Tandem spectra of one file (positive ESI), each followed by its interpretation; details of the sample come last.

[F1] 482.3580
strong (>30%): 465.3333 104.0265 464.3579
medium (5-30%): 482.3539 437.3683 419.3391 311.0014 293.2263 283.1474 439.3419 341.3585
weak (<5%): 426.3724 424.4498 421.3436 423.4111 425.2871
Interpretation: Precursor loses NH3 to 465.3333. Likely the lipid LPC O-16:0 (C24H52NO6P, [M+H]+). This scan alone may not settle the call. Retention 20.4 min.

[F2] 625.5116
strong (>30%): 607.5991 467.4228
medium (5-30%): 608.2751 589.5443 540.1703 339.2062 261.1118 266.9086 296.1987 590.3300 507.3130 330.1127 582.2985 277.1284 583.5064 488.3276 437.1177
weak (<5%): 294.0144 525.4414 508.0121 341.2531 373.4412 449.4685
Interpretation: The ion is C36H69N2O6+. This scan alone may not settle the call. Retention 20.5 min.

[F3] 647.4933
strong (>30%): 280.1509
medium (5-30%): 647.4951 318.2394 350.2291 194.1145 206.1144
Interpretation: Likely formula C36H68N2O6 ([M+Na]+, ion C36H68N2NaO6+). Retention 20.5 min.

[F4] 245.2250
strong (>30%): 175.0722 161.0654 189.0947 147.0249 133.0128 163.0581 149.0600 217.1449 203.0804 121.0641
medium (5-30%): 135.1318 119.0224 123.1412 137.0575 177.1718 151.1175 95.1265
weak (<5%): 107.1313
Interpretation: The ion is C18H29+. This scan alone may not settle the call. Some main peaks are unassigned, so the spectrum may be mixed. Retention 20.6 min.

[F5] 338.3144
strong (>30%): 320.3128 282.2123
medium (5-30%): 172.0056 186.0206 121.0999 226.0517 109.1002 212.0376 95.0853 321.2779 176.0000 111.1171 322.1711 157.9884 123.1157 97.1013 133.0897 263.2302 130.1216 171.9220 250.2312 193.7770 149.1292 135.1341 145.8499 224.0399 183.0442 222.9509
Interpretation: By mass alone: 111.1171 C8H15+, 109.1002 C8H13+, 95.0853 C7H11+. No formula scored well. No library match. Retention 20.6 min.

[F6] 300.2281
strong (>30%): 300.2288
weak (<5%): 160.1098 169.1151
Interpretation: A weak lead: FA 18:3 amide, C18H31NO, [M+Na]+. Another ion of the same compound would help confirm this. Retention 20.7 min.

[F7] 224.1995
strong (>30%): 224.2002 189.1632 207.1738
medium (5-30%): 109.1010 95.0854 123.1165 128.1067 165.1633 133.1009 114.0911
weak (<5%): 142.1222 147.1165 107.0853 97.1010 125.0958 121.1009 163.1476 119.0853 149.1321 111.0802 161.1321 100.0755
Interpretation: Precursor loses NH3 to 207.1738, H2O + NH3 to 189.1632. A weak lead: FA 14:2 amide, C14H25NO, [M+H]+. Retention 20.7 min.

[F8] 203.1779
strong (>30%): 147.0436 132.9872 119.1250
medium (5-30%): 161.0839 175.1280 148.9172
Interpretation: Best ion formula, uncertain: C15H23+. This scan alone may not settle the call. Some main peaks are unassigned, so the spectrum may be mixed. Retention 20.8 min.

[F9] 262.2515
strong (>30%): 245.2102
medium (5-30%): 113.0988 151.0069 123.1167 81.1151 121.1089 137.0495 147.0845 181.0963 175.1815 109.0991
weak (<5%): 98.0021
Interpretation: Best ion formula, uncertain: C18H32N+. Another ion of the same compound would help confirm this. Some main peaks are unassigned, so the spectrum may be mixed. Retention 20.8 min.

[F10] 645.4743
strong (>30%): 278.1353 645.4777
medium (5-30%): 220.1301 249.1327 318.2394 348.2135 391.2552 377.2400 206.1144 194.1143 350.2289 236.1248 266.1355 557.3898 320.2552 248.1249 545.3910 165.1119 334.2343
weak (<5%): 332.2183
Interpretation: Likely formula C36H66N2O6 ([M+Na]+, ion C36H66N2NaO6+). Retention 20.9 min.

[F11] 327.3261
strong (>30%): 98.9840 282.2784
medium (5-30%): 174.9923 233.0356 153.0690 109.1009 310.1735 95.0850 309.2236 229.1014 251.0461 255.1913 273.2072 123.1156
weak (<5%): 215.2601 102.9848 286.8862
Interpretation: By mass alone: 109.1009 C8H13+, 95.0850 C7H11+. No formula scored well. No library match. Retention 21.4 min.

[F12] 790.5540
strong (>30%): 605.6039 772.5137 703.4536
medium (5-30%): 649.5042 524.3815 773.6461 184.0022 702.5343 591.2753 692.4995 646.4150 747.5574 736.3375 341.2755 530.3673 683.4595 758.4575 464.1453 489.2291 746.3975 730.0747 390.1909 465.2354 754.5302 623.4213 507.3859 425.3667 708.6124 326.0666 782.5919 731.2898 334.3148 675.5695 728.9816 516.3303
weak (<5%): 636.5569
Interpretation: Best ion formula, uncertain: C42H81NO10P+. Retention 21.4 min.

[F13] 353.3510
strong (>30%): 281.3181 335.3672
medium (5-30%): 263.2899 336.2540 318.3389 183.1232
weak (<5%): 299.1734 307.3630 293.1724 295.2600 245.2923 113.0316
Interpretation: Best ion formula, uncertain: C22H45N2O+. Retention 21.5 min.

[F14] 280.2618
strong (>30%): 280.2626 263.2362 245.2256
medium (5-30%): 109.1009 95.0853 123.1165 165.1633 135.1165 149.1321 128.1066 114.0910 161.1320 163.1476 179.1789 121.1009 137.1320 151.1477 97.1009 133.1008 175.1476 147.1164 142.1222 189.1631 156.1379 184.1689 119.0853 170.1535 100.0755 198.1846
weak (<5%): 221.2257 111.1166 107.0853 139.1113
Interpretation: Precursor loses NH3 to 263.2362, H2O + NH3 to 245.2256. Likely formula C18H33NO ([M+H]+, ion C18H34NO+). Likely class: Fatty Acyls. Retention 21.5 min.

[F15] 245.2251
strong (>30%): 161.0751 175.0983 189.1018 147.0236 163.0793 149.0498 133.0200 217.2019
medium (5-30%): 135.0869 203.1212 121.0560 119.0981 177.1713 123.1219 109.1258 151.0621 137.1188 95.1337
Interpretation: The ion is C18H29+. This scan alone may not settle the call. Some main peaks are unassigned, so the spectrum may be mixed. Retention 21.6 min.

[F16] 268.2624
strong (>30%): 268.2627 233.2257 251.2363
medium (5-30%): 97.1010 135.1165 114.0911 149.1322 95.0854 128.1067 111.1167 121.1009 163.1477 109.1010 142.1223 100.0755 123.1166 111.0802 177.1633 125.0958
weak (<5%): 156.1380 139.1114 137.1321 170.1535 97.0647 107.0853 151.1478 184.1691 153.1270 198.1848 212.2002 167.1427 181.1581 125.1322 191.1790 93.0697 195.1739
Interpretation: Precursor loses NH3 to 251.2363, H2O + NH3 to 233.2257. A weak lead: FA 17:1 amide, C17H33NO, [M+H]+. Retention 21.7 min.

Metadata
Organism: Mus musculus
Mass spectrometer: LTQ Orbitrap Velos
This injection: treatment: wild-type West Nile virus; method: LC-MS/MS lipidomics, positive mode, C18 150 mm; strain: C57BL/6J; material: brain cortex; time: 4 days; extract: MPLEx chloroform/methanol, lipid phase
Title: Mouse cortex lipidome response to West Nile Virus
